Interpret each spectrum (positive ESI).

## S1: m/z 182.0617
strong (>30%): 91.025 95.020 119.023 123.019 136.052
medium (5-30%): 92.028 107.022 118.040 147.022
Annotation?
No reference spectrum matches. No formula scored well. RT 0.4 min.

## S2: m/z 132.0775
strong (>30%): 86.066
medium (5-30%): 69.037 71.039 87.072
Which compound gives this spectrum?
Likely formula C4H9N3O2 ([M+H]+, ion C4H10N3O2+). Much of the strong signal is not assigned to this ion. RT 0.4 min.

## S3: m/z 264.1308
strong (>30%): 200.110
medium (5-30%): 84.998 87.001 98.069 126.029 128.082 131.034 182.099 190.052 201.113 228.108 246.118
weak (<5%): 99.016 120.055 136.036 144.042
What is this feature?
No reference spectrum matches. No formula scored well. Fragments with one fitting formula: 128.082 C5H10N3O+. RT 0.5 min.

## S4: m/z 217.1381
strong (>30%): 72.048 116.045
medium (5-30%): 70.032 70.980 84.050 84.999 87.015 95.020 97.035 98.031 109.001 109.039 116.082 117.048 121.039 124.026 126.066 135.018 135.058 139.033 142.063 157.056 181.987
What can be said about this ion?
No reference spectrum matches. No formula scored well. RT 0.5 min.

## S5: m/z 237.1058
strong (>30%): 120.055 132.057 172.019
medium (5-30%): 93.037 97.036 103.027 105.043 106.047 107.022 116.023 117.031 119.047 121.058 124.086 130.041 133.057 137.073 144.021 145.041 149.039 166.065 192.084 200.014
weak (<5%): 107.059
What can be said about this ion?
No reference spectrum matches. No formula scored well. Mass differences fit CH3NO to 192.084. RT 1.1 min.

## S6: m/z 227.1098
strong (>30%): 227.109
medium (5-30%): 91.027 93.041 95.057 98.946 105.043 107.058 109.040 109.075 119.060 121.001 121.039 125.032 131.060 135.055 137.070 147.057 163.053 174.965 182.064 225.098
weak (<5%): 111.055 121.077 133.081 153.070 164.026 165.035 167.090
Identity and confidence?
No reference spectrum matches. No formula scored well. RT 2.4 min.

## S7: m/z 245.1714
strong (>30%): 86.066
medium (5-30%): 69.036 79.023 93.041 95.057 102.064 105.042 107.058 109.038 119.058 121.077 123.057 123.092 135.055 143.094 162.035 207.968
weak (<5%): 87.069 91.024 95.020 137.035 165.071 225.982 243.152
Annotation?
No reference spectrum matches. No formula scored well. RT 2.5 min.

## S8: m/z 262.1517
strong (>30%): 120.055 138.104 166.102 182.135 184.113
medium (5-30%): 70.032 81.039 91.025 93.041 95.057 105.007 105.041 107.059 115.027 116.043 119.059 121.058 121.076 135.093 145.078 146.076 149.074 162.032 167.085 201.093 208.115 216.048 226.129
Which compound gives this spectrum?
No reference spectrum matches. No formula scored well. Fragments with one fitting formula: 121.076 C7H9N2+. RT 2.5 min.

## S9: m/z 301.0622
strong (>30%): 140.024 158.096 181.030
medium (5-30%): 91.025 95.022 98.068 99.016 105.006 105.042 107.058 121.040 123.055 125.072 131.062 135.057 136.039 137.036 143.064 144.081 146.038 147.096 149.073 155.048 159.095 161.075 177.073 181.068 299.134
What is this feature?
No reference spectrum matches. No formula scored well. Fragments with one fitting formula: 158.096 C11H12N+, 136.039 C7H6NO2+, 123.055 C6H7N2O+. RT 2.6 min.

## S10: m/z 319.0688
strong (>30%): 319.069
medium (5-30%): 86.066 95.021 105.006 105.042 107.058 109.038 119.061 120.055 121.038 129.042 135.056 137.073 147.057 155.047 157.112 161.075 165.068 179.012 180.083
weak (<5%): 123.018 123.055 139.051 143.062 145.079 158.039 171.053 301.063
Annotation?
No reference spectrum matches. No formula scored well. Fragments with one fitting formula: 123.055 C6H7N2O+, 120.055 C6H6N3+, 119.061 C7H7N2+. RT 2.8 min.

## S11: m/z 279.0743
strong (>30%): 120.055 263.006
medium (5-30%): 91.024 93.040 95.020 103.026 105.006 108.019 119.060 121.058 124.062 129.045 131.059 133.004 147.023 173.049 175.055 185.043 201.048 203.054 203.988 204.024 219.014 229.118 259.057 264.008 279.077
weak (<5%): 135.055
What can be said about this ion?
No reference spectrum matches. No formula scored well. Fragments with one fitting formula: 129.045 C8H5N2+, 120.055 C6H6N3+. RT 2.8 min.

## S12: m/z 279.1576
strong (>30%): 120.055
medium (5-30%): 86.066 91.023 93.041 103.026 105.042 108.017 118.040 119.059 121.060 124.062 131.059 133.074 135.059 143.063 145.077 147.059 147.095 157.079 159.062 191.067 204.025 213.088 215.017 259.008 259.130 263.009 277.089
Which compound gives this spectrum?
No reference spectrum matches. No formula scored well. Fragments with one fitting formula: 120.055 C6H6N3+, 118.040 C6H4N3+. RT 2.8 min.

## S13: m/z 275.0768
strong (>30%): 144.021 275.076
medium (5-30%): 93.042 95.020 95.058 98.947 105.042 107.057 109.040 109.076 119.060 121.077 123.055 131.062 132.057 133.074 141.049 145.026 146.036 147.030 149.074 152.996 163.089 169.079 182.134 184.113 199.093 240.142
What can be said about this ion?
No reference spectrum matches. No formula scored well. Fragments with one fitting formula: 123.055 C6H7N2O+, 119.060 C7H7N2+, 109.076 C6H9N2+. RT 2.9 min.

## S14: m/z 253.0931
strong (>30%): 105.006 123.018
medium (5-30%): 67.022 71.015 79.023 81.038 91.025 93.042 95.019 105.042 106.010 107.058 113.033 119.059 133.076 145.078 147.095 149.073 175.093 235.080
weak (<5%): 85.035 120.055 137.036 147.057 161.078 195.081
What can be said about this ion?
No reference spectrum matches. Formula candidates: C10H13N4O4+ 0.32. Fragments with one fitting formula: 123.018 C5H3N2O2+. RT 2.9 min.

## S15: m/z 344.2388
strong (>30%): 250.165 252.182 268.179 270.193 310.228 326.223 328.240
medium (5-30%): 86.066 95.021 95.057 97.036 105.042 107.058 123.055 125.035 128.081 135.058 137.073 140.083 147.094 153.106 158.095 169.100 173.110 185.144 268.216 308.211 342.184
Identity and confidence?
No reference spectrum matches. No formula scored well. Fragments with one fitting formula: 128.081 C5H10N3O+, 123.055 C6H7N2O+. RT 3.0 min.

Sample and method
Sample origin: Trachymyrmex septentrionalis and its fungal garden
Mass spectrometer: impact HD
Latitude and longitude as deposited: 34.92 N, 79.35 W
Material: fungus garden
Chamber: bottom
Extract: dichloromethane:methanol 2:1
Dataset: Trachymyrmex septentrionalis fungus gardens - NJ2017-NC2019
